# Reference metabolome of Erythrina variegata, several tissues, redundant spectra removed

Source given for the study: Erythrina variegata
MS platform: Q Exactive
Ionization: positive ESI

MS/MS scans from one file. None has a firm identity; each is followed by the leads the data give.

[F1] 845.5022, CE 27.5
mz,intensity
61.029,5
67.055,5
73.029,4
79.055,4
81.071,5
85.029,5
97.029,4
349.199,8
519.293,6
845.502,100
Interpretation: Low-mass fragments fit 97.029 C5H5O2+, 85.029 C4H5O2+, 81.071 C6H9+, 79.055 C6H7+.

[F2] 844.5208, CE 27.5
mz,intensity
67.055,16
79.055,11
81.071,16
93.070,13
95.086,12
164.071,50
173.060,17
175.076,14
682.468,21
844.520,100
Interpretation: Neutral losses: C6H10O5 to 682.468. Low-mass fragments fit 95.086 C7H11+, 93.070 C7H9+, 81.071 C6H9+, 79.055 C6H7+.

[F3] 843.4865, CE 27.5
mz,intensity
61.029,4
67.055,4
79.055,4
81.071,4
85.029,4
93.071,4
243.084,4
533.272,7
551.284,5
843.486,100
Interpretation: Low-mass fragments fit 93.071 C7H9+, 85.029 C4H5O2+, 81.071 C6H9+.

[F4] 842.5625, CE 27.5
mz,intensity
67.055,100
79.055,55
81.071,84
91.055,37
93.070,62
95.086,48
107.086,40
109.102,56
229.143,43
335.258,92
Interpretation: Low-mass fragments fit 109.102 C8H13+, 107.086 C8H11+, 95.086 C7H11+, 93.070 C7H9+, 91.055 C7H7+, 81.071 C6H9+, 79.055 C6H7+. Commonly read as 91.055 (benzyl or tropylium), though other structures fit.

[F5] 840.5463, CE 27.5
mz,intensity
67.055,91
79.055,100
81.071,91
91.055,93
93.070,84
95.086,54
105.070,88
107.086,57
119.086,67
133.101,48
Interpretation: Low-mass fragments fit 133.101 C10H13+, 119.086 C9H11+, 107.086 C8H11+, 105.070 C8H9+, 95.086 C7H11+, 93.070 C7H9+, 91.055 C7H7+, 81.071 C6H9+, 79.055 C6H7+. Commonly read as 91.055 (benzyl or tropylium), though other structures fit.

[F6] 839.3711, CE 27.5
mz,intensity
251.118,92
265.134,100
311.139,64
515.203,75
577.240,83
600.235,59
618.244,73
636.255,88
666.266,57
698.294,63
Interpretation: No annotation.

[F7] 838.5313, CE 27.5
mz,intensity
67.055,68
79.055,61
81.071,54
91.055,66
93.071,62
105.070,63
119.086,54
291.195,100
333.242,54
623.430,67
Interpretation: Tentative composition C45H76NO13+. Estimated probability 0.56.
Peak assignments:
  m/z 333.242 C21H33O3+
  m/z 291.195 C18H27O3+
  m/z 119.086 C9H11+
  m/z 105.070 C8H9+
  m/z 93.071 C7H9+
  m/z 91.055 C7H7+
  m/z 81.071 C6H9+
  m/z 79.055 C6H7+
  m/z 67.055 C5H7+

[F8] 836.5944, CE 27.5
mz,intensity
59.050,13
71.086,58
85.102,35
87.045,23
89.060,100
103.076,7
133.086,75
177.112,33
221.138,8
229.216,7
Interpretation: [M+NH4]+ of C40H82O16; a weak lead is CCCCCCCCCCOCCOCCOCCOCCOCCOCCOCCOCCOCCOCCOCCOCCOCCOCCOCCO or something close to it. Estimated probability 0.50.
Peak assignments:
  m/z 229.216 C14H29O2+
  m/z 221.138 C10H21O5+
  m/z 177.112 C8H17O4+
  m/z 133.086 C6H13O3+
  m/z 103.076 C5H11O2+
  m/z 89.060 C4H9O2+
  m/z 87.045 C4H7O2+
  m/z 85.102 C6H13+
  m/z 71.086 C5H11+
  m/z 59.050 C3H7O+
Chance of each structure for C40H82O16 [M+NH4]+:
  CCCCCCCCCCOCCOCCOCCOCCOCCOCCOCCOCCOCCOCCOCCOCCOCCOCCOCCO: 29%
  none of these: 71%

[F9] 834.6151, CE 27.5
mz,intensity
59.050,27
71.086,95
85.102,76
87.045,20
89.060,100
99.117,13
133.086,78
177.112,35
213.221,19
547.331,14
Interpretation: [M+NH4]+ of C41H84O15; a weak lead is CCCCCCCCCCCCCOCCOCCOCCOCCOCCOCCOCCOCCOCCOCCOCCOCCOCCOCCO or something close to it. Estimated probability 0.52.
Peak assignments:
  m/z 547.331 C24H51O13+
  m/z 213.221 C14H29O+
  m/z 177.112 C8H17O4+
  m/z 133.086 C6H13O3+
  m/z 99.117 C7H15+
  m/z 89.060 C4H9O2+
  m/z 87.045 C4H7O2+
  m/z 85.102 C6H13+
  m/z 71.086 C5H11+
  m/z 59.050 C3H7O+
Chance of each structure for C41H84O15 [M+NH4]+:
  CCCCCCCCCCCCCOCCOCCOCCOCCOCCOCCOCCOCCOCCOCCOCCOCCOCCOCCO: 15%
  CCCCCCCCCCOCC(C)OCC(C)OCC(C)OCCOCCOCCOCCOCCOCCOCCOCCOCCOCCOCCO (in silico): 10%
  none of these: 75%

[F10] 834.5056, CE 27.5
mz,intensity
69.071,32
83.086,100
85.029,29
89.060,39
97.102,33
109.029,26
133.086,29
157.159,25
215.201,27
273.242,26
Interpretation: Low-mass fragments fit 157.159 C10H21O+, 133.086 C6H13O3+, 109.029 C6H5O2+, 97.102 C7H13+, 89.060 C4H9O2+, 85.029 C4H5O2+, 83.086 C6H11+. Commonly read as 133.086 (polyethylene glycol unit), 89.060 (polyethylene glycol unit), though other structures fit.

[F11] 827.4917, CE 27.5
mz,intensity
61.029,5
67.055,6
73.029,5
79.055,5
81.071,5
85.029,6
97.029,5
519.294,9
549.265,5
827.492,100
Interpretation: Likely formula C45H72O12 ([M+Na]+, ion C45H72NaO12+). Estimated probability 0.78.
Peak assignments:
  m/z 827.492 C45H72NaO12+ precursor
  m/z 97.029 C5H5O2+
  m/z 85.029 C4H5O2+
  m/z 81.071 C6H9+
  m/z 79.055 C6H7+
  m/z 73.029 C3H5O2+
  m/z 67.055 C5H7+
  m/z 61.029 C2H5O2+

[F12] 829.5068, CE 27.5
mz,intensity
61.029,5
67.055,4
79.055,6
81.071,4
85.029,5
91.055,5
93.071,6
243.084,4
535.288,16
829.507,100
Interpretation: Low-mass fragments fit 93.071 C7H9+, 91.055 C7H7+, 85.029 C4H5O2+, 81.071 C6H9+, 79.055 C6H7+. Commonly read as 91.055 (benzyl or tropylium), though other structures fit.

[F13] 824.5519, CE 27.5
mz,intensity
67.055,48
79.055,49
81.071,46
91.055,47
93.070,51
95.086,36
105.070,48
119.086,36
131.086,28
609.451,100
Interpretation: Tentative composition C45H78NO12+. Estimated probability 0.51.
Peak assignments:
  m/z 131.086 C10H11+
  m/z 119.086 C9H11+
  m/z 105.070 C8H9+
  m/z 95.086 C7H11+
  m/z 93.070 C7H9+
  m/z 91.055 C7H7+
  m/z 81.071 C6H9+
  m/z 79.055 C6H7+
  m/z 67.055 C5H7+

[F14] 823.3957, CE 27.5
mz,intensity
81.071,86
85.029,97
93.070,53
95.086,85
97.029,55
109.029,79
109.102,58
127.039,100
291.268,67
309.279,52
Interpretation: Tentative composition C38H63O19+. Estimated probability 0.64.
Peak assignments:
  m/z 309.279 C20H37O2+
  m/z 291.268 C20H35O+
  m/z 127.039 C6H7O3+
  m/z 109.102 C8H13+
  m/z 109.029 C6H5O2+
  m/z 97.029 C5H5O2+
  m/z 95.086 C7H11+
  m/z 93.070 C7H9+
  m/z 85.029 C4H5O2+
  m/z 81.071 C6H9+

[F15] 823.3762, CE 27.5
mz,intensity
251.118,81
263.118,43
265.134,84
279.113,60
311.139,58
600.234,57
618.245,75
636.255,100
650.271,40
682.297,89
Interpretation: No confident match or formula.

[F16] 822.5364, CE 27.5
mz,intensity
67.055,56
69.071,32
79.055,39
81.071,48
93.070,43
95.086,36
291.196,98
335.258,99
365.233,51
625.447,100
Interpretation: Likely formula C45H72O12 ([M+NH4]+, ion C45H76NO12+). Estimated probability 0.75.
Peak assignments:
  m/z 625.447 C39H61O6+
  m/z 365.233 C21H33O5+
  m/z 335.258 C21H35O3+
  m/z 291.196 C18H27O3+
  m/z 95.086 C7H11+
  m/z 93.070 C7H9+
  m/z 81.071 C6H9+
  m/z 79.055 C6H7+
  m/z 69.071 C5H9+
  m/z 67.055 C5H7+

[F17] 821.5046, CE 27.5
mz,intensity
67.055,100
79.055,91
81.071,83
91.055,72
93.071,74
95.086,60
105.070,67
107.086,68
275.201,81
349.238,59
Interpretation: Low-mass fragments fit 107.086 C8H11+, 105.070 C8H9+, 95.086 C7H11+, 93.071 C7H9+, 91.055 C7H7+. Commonly read as 91.055 (benzyl or tropylium), though other structures fit.

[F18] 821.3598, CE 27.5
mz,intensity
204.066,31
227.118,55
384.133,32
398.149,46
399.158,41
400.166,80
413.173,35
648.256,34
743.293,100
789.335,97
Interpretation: Neutral losses: CH4O to 789.335.

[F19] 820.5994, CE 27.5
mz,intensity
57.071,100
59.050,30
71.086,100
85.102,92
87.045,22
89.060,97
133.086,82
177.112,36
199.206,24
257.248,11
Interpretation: Likely formula C40H82O15 ([M+NH4]+, ion C40H86NO15+). Estimated probability 0.85.
Peak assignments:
  m/z 257.248 C16H33O2+
  m/z 199.206 C13H27O+
  m/z 177.112 C8H17O4+
  m/z 133.086 C6H13O3+
  m/z 89.060 C4H9O2+
  m/z 87.045 C4H7O2+
  m/z 85.102 C6H13+
  m/z 71.086 C5H11+
  m/z 59.050 C3H7O+
  m/z 57.071 C4H9+
Chance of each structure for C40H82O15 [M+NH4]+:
  CCCCCCCCCCCCOCCOCCOCCOCCOCCOCCOCCOCCOCCOCCOCCOCCOCCOCCO: 30%
  none of these: 70%

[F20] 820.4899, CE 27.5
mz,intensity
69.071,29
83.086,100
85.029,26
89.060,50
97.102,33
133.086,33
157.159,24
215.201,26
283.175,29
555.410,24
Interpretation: Low-mass fragments fit 157.159 C10H21O+, 133.086 C6H13O3+, 97.102 C7H13+, 89.060 C4H9O2+, 85.029 C4H5O2+, 83.086 C6H11+. Commonly read as 133.086 (polyethylene glycol unit), 89.060 (polyethylene glycol unit), though other structures fit.

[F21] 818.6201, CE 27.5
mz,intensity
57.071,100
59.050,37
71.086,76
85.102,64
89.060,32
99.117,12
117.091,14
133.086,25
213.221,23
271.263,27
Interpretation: Likely formula C41H84O14 ([M+NH4]+, ion C41H88NO14+). Class: Organooxygen compounds. Estimated probability 0.82.
Peak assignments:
  m/z 271.263 C17H35O2+
  m/z 213.221 C14H29O+
  m/z 133.086 C6H13O3+
  m/z 117.091 C6H13O2+
  m/z 99.117 C7H15+
  m/z 89.060 C4H9O2+
  m/z 85.102 C6H13+
  m/z 71.086 C5H11+
  m/z 59.050 C3H7O+
  m/z 57.071 C4H9+
Chance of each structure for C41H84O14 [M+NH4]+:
  CCCCCCCCCCOCC(C)OCC(C)OCC(C)OCC(C)OCC(C)OCCOCCOCCOCCOCCOCCOCCOCCO (in silico): 21%
  none of these: 79%

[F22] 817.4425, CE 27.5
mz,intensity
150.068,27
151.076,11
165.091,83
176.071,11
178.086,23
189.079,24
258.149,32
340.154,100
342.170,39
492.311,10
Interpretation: No annotation.

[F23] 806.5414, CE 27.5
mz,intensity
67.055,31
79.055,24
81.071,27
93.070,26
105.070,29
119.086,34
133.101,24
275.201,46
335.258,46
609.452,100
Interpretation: Low-mass fragments fit 133.101 C10H13+, 119.086 C9H11+, 105.070 C8H9+, 93.070 C7H9+.

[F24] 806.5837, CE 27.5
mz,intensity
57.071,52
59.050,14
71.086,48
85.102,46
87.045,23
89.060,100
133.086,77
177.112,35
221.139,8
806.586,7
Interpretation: [M+NH4]+ of C39H80O15; a weak lead is CCCCCCCCCCCOCCOCCOCCOCCOCCOCCOCCOCCOCCOCCOCCOCCOCCOCCO or something close to it. Class: Organooxygen compounds. Estimated probability 0.52.
Peak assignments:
  m/z 806.586 C39H84NO15+ precursor
  m/z 221.139 C10H21O5+
  m/z 177.112 C8H17O4+
  m/z 133.086 C6H13O3+
  m/z 89.060 C4H9O2+
  m/z 87.045 C4H7O2+
  m/z 85.102 C6H13+
  m/z 71.086 C5H11+
  m/z 59.050 C3H7O+
  m/z 57.071 C4H9+
Chance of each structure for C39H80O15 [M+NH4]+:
  CCCCCCCCCCCOCCOCCOCCOCCOCCOCCOCCOCCOCCOCCOCCOCCOCCOCCO: 38%
  none of these: 62%

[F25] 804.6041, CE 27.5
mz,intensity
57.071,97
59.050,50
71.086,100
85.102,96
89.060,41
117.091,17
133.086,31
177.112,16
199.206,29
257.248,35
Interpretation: Likely formula C40H82O14 ([M+NH4]+, ion C40H86NO14+). Class: Organooxygen compounds. Estimated probability 0.90.
Peak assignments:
  m/z 257.248 C16H33O2+
  m/z 199.206 C13H27O+
  m/z 177.112 C8H17O4+
  m/z 133.086 C6H13O3+
  m/z 117.091 C6H13O2+
  m/z 89.060 C4H9O2+
  m/z 85.102 C6H13+
  m/z 71.086 C5H11+
  m/z 59.050 C3H7O+
  m/z 57.071 C4H9+
Chance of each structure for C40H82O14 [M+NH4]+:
  CCCCCCCCCCCCCCOCCOCCOCCOCCOCCOCCOCCOCCOCCOCCOCCOCCOCCO: 51%
  none of these: 49%

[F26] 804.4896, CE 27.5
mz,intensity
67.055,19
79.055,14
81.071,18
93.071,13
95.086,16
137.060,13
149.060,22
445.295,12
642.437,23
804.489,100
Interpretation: Tentative composition C44H70NO12+. Estimated probability 0.63.
Peak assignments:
  m/z 804.489 C44H70NO12+ precursor
  m/z 642.437 C38H60NO7+
  m/z 445.295 C27H41O5+
  m/z 149.060 C9H9O2+
  m/z 137.060 C8H9O2+
  m/z 95.086 C7H11+
  m/z 93.071 C7H9+
  m/z 81.071 C6H9+
  m/z 79.055 C6H7+
  m/z 67.055 C5H7+

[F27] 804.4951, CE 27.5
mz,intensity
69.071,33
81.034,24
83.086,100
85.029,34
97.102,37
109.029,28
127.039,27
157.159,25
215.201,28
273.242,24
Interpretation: Low-mass fragments fit 157.159 C10H21O+, 127.039 C6H7O3+, 109.029 C6H5O2+, 97.102 C7H13+, 85.029 C4H5O2+, 83.086 C6H11+, 81.034 C5H5O+.

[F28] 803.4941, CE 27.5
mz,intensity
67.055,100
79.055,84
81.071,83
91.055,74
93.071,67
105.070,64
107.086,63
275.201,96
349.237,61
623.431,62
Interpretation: Neutral losses: C6H12O6 to 623.431. Low-mass fragments fit 107.086 C8H11+, 105.070 C8H9+, 93.071 C7H9+, 91.055 C7H7+, 81.071 C6H9+, 79.055 C6H7+. Commonly read as 91.055 (benzyl or tropylium), though other structures fit.

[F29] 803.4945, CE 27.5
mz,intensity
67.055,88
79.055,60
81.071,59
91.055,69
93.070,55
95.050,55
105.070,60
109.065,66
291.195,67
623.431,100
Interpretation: Neutral losses: C6H12O6 to 623.431. Low-mass fragments fit 109.065 C7H9O+, 105.070 C8H9+, 95.050 C6H7O+, 93.070 C7H9+, 91.055 C7H7+, 81.071 C6H9+, 79.055 C6H7+. Commonly read as 91.055 (benzyl or tropylium), though other structures fit.

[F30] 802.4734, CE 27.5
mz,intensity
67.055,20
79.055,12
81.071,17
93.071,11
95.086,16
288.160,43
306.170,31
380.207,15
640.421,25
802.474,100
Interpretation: Neutral losses: C6H10O5 to 640.421. Low-mass fragments fit 95.086 C7H11+, 93.071 C7H9+, 81.071 C6H9+, 79.055 C6H7+.

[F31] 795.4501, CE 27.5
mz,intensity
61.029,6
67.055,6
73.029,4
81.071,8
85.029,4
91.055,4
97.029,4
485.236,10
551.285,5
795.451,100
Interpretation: Tentative composition C40H68NaO14+. Estimated probability 0.59.
Peak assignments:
  m/z 795.451 C40H68NaO14+ precursor
  m/z 485.236 C22H38NaO10+
  m/z 97.029 C5H5O2+
  m/z 91.055 C7H7+
  m/z 85.029 C4H5O2+
  m/z 81.071 C6H9+
  m/z 73.029 C3H5O2+
  m/z 67.055 C5H7+
  m/z 61.029 C2H5O2+

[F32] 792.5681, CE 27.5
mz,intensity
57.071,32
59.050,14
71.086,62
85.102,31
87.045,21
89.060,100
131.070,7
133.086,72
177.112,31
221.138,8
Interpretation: [M+NH4]+ of C38H78O15; a weak lead is CCCCCCCCCCOCCOCCOCCOCCOCCOCCOCCOCCOCCOCCOCCOCCOCCOCCO or something close to it. Class: Organooxygen compounds. Estimated probability 0.69.
Peak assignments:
  m/z 221.138 C10H21O5+
  m/z 177.112 C8H17O4+
  m/z 133.086 C6H13O3+
  m/z 131.070 C6H11O3+
  m/z 89.060 C4H9O2+
  m/z 87.045 C4H7O2+
  m/z 85.102 C6H13+
  m/z 71.086 C5H11+
  m/z 59.050 C3H7O+
  m/z 57.071 C4H9+
Chance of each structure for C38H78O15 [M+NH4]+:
  CCCCCCCCCCOCCOCCOCCOCCOCCOCCOCCOCCOCCOCCOCCOCCOCCOCCO: 69%
  none of these: 31%

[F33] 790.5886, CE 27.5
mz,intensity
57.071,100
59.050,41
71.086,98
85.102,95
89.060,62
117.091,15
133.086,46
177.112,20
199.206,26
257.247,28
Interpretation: Likely formula C39H80O14 ([M+NH4]+, ion C39H84NO14+). Estimated probability 0.76.
Peak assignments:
  m/z 257.247 C16H33O2+
  m/z 199.206 C13H27O+
  m/z 177.112 C8H17O4+
  m/z 133.086 C6H13O3+
  m/z 117.091 C6H13O2+
  m/z 89.060 C4H9O2+
  m/z 85.102 C6H13+
  m/z 71.086 C5H11+
  m/z 59.050 C3H7O+
  m/z 57.071 C4H9+
Chance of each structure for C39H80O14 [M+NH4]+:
  CCCCCCCCCCOCC(C)OCC(C)OCC(C)OCCOCCOCCOCCOCCOCCOCCOCCOCCOCCO (in silico): 15%
  CCCCCCCCCCCCCOCCOCCOCCOCCOCCOCCOCCOCCOCCOCCOCCOCCOCCO: 3%
  none of these: 82%

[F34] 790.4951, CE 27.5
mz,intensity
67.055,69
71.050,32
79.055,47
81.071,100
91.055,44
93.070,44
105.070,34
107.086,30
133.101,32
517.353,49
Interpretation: Low-mass fragments fit 133.101 C10H13+, 107.086 C8H11+, 105.070 C8H9+, 93.070 C7H9+, 91.055 C7H7+, 81.071 C6H9+, 79.055 C6H7+. Commonly read as 91.055 (benzyl or tropylium), though other structures fit.
